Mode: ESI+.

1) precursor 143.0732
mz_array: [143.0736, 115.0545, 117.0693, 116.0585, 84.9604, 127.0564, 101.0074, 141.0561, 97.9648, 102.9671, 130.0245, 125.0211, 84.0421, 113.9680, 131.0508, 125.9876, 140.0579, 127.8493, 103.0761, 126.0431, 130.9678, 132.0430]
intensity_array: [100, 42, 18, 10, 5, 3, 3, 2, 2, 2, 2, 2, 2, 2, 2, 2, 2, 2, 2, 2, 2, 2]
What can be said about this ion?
Small ions: 115.0545 C9H7+. Retention 1.4 min.

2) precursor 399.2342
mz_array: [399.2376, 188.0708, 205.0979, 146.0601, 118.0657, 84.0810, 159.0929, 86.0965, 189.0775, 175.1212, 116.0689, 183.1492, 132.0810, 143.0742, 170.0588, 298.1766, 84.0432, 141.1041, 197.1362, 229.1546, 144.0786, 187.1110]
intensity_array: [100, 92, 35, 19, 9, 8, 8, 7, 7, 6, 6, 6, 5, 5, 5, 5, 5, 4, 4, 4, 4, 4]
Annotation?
Tentatively Pyroglutamylisoleucylarginine, CCC(C)C(NC(=O)C1CCC(=O)N1)C(=O)NC(CCCN=C(N)N)C(=O)O or a related isomer (C17H30N6O5, [M+H]+). Retention 1.4 min.
Peak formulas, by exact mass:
  84.0810: C5H10N+
  86.0965: C5H12N+
  118.0657: C8H8N+
  132.0810: C9H10N+
  146.0601: C9H8NO+
  159.0929: C10H11N2+
  183.1492: C10H19N2O+
  188.0708: C11H10NO2+
  189.0775: C9H9N4O+
  205.0979: C11H13N2O2+
  229.1546: C11H21N2O3+
  298.1766: C14H24N3O4+
  399.2376: precursor

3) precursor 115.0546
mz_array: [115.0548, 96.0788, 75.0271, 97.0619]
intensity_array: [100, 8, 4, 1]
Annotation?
Tentative composition C9H7+. A better scan would help confirm this. Retention 1.4 min.

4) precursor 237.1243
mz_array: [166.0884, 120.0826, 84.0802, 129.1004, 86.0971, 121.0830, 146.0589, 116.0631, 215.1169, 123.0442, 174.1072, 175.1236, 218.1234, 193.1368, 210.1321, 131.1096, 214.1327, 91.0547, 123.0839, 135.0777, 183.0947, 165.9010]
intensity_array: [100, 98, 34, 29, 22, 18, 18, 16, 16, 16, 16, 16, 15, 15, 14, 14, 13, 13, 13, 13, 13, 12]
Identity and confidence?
C12H17N2O3+; most likely C12H16N2O3 as [M+H]+. No structure assigned. Some main peaks are unassigned, so the spectrum may be mixed. Retention 1.4 min.

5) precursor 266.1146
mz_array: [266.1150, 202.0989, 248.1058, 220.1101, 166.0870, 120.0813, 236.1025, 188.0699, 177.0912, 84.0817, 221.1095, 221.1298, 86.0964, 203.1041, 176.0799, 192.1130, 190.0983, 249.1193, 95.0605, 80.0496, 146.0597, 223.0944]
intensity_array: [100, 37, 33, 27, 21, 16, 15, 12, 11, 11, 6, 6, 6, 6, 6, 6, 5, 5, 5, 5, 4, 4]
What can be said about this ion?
C12H16N3O4+; most likely C12H15N3O4 as [M+H]+. No structure assigned. Retention 1.5 min.
Peak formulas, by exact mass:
  80.0496: C5H6N+
  84.0817: C5H10N+
  86.0964: C5H12N+
  95.0605: C5H7N2+
  120.0813: C8H10N+
  146.0597: C9H8NO+
  166.0870: C9H12NO2+
  177.0912: C11H13O2+ (CH3N3O2 lost)
  188.0699: C11H10NO2+ (CH6N2O2 lost)
  190.0983: C10H12N3O+ (C2H4O3 lost)
  192.1130: C10H14N3O+ (C2H2O3 lost)
  202.0989: C11H12N3O+ (CH2O2 + H2O lost)
  223.0944: C10H13N3O3+•
  236.1025: C11H14N3O3+ (CH2O lost)
  266.1150: precursor

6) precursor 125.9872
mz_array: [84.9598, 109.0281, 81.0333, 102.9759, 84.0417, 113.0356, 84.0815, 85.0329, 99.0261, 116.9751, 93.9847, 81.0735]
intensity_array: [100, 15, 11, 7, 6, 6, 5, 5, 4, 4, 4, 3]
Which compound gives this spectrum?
Likely inorganic or metal-containing ion. A better scan would help confirm this. Retention 1.5 min.

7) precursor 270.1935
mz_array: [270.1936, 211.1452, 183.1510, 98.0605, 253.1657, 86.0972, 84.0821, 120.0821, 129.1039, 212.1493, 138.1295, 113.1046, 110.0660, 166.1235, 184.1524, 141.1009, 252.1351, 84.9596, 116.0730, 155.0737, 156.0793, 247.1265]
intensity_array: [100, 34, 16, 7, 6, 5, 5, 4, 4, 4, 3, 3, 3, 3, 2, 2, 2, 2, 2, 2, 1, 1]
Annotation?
C12H24N5O2+; most likely C12H23N5O2 as [M+H]+. No structure assigned. A better scan would help confirm this. Retention 1.5 min.
Peak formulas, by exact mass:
  86.0972: C5H12N+
  98.0605: C5H8NO+
  166.1235: C10H16NO+
  211.1452: C11H19N2O2+ (CH5N3 lost)
  253.1657: C12H21N4O2+ (NH3 lost)
  270.1936: precursor
Ranked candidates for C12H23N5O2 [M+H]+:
  cyclo(L-Leu-Arg), CC(C)CC1NC(=O)C(CCCNC(=N)N)NC1=O, p=0.24
  CCC(C)C1NC(=O)C(CCCNC(=N)N)NC1=O (in silico), p=0.03
  none of these, p=0.73

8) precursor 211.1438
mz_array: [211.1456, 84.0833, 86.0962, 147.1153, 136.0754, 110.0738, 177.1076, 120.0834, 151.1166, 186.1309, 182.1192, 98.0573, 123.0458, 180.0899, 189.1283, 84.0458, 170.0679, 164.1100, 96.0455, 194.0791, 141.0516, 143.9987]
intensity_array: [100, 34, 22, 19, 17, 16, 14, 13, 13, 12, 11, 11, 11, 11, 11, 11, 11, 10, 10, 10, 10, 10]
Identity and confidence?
Tentative composition C11H19N2O2+. A better scan would help confirm this. Retention 1.5 min.

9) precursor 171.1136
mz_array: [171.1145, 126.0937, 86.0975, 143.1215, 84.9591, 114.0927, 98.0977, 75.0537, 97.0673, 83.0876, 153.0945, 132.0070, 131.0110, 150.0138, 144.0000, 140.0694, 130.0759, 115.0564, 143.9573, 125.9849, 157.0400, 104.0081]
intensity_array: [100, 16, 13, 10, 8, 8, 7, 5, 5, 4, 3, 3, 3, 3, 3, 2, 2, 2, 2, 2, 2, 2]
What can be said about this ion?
Ion formula C8H15N2O2+; adduct and structure open. Retention 1.5 min.

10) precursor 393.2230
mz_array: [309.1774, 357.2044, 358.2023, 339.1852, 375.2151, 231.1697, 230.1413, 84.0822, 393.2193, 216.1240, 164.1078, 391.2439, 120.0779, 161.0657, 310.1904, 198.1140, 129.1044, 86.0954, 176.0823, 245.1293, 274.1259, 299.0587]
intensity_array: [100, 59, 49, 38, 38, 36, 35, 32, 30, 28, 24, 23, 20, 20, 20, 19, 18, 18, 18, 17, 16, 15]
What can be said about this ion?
Tentative composition C17H33N2O8+. A better scan would help confirm this. Retention 1.6 min.
Peak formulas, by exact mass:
  164.1078: C10H14NO+
  198.1140: C10H16NO3+
  216.1240: C10H18NO4+
  230.1413: C14H18N2O+•
  231.1697: C11H23N2O3+
  245.1293: C14H17N2O2+
  310.1904: C16H26N2O4+•
  357.2044: C17H29N2O6+ (2 H2O lost)
  375.2151: C17H31N2O7+ (H2O lost)
  393.2193: precursor

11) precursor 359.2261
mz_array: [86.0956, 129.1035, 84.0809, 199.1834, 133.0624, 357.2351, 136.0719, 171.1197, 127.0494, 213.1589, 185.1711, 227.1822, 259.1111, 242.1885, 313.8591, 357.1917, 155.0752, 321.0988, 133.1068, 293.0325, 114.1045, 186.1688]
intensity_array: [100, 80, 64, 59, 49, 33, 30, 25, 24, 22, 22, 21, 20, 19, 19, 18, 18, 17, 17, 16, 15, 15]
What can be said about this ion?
Precursor loses C5H8O4 to 227.1822. Small ions: 86.0956 C5H12N+, 84.0809 C5H10N+. Possible markers: 86.0956 (leucine or isoleucine immonium), 84.0809 (lysine or pipecolate immonium). Retention 1.6 min.

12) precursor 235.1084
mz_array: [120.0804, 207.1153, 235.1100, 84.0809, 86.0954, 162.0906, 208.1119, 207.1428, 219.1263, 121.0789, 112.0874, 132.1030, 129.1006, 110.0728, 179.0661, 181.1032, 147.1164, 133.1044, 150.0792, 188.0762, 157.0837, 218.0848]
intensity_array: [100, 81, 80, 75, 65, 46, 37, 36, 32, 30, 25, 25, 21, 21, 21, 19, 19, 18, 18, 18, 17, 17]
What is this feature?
Small ions: 147.1164 C11H15+, 132.1030 C6H14NO2+, 120.0804 C8H10N+, 84.0809 C5H10N+. Possible markers: 120.0804 (phenylalanine immonium), 84.0809 (lysine or pipecolate immonium). Retention 1.6 min.

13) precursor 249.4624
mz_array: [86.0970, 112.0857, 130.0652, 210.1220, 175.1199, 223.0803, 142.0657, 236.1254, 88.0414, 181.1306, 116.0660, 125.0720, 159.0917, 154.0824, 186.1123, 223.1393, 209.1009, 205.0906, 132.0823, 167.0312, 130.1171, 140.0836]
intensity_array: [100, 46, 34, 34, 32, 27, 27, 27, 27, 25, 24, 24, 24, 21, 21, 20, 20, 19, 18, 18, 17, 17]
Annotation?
No annotation. Retention 1.6 min.

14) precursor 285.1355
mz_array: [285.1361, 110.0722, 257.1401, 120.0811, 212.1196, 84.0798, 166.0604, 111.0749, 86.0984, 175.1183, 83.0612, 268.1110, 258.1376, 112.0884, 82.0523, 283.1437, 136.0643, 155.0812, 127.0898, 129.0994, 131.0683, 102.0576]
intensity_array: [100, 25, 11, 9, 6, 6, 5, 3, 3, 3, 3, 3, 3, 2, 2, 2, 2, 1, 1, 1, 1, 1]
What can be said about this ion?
Tentatively CYCLO(-HIS-PHE), O=C1NC(Cc2cnc[nH]2)C(=O)NC1Cc1ccccc1 or a related isomer (C15H16N4O2, [M+H]+). Class: Carboxylic acids and derivatives. Retention 1.7 min.
Peak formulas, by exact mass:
  83.0612: C4H7N2+
  110.0722: C5H8N3+
  120.0811: C8H10N+
  155.0812: C7H11N2O2+
  166.0604: C7H8N3O2+
  212.1196: C13H14N3+ (C2H3NO2 lost)
  257.1401: C14H17N4O+ (CO lost)
  285.1361: precursor
Ranked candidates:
  CYCLO(-HIS-PHE), O=C1NC(Cc2cnc[nH]2)C(=O)NC1Cc1ccccc1 as [M+H]+, p=0.66
  Phe-his, NC(Cc1ccccc1)C(=O)NC(Cc1cnc[nH]1)C(=O)O as [M+H-H2O]+, p=0.09
  none of these, p=0.25

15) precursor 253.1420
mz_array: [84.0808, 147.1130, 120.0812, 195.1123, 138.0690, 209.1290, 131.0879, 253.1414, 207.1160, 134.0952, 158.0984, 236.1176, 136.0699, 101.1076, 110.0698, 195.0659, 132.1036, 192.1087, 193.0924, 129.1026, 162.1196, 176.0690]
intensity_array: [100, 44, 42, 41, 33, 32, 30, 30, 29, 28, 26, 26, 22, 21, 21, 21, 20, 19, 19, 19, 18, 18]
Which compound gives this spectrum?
Small ions: 147.1130 C6H15N2O2+, 120.0812 C8H10N+, 101.1076 C5H13N2+, 84.0808 C5H10N+. Possible markers: 120.0812 (phenylalanine immonium), 84.0808 (lysine or pipecolate immonium). Retention 1.7 min.

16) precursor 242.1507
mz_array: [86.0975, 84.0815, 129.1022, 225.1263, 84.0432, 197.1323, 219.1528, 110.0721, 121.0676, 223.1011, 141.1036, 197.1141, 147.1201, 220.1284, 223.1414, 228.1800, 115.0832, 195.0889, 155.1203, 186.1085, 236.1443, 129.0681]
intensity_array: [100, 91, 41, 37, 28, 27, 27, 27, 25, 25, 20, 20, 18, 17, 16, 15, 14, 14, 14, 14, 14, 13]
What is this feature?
Tentative composition C11H20N3O3+. Another ion of the same compound would help confirm this. Retention 1.7 min.

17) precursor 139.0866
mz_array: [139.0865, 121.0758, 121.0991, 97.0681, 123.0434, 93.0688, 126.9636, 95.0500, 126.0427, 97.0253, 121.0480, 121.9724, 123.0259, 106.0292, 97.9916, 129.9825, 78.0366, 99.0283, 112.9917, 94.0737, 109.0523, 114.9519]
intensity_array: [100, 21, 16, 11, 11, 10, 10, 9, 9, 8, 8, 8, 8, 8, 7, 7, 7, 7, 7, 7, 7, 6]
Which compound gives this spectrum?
C7H11N2O+; most likely C7H10N2O as [M+H]+. No structure assigned. Retention 1.7 min.

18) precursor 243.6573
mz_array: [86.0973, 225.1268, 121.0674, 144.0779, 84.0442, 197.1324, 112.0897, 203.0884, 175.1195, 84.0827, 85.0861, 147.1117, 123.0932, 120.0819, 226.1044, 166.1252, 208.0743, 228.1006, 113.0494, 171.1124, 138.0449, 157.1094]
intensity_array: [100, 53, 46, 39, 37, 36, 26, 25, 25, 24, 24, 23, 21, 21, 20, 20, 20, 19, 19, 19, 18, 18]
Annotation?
Not annotated. Retention 1.8 min.

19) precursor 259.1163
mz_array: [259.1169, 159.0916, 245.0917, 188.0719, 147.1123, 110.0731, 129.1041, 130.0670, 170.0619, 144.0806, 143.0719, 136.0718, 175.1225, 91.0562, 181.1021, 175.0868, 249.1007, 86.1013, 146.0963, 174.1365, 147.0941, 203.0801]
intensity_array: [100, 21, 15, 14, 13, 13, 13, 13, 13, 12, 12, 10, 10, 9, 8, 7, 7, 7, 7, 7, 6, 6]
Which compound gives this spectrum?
Small ions: 159.0916 C10H11N2+, 147.1123 C6H15N2O2+. Possible markers: 159.0916 (tryptophan immonium). Retention 1.8 min.

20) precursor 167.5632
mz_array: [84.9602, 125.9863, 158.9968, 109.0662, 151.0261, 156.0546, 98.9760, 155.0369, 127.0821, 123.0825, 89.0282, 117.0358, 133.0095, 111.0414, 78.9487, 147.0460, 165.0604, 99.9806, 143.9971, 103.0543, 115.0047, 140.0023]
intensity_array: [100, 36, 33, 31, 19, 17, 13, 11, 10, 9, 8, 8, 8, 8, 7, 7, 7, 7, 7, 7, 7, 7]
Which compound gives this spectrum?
No confident match or formula. Retention 1.8 min.

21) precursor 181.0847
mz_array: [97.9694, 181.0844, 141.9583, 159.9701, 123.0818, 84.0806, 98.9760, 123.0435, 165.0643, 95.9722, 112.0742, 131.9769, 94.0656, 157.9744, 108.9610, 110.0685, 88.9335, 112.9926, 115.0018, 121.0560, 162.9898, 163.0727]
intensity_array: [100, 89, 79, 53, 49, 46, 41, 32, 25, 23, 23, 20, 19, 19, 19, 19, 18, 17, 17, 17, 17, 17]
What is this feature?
Likely inorganic or metal-containing ion. A better scan would help confirm this. Retention 1.8 min.

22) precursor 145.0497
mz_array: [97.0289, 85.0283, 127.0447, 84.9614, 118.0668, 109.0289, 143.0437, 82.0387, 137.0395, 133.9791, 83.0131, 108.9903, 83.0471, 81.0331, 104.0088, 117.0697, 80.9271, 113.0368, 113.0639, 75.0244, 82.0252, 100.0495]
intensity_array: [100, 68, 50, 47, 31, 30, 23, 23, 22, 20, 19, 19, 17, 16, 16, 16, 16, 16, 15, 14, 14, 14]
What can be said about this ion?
Ion formula C6H9O4+; adduct and structure open. Retention 1.9 min.

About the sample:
Instrument: maXis
Run type: blank
Method: maXis
Study: UCSF E lenta cultures of 30 isolates
Repository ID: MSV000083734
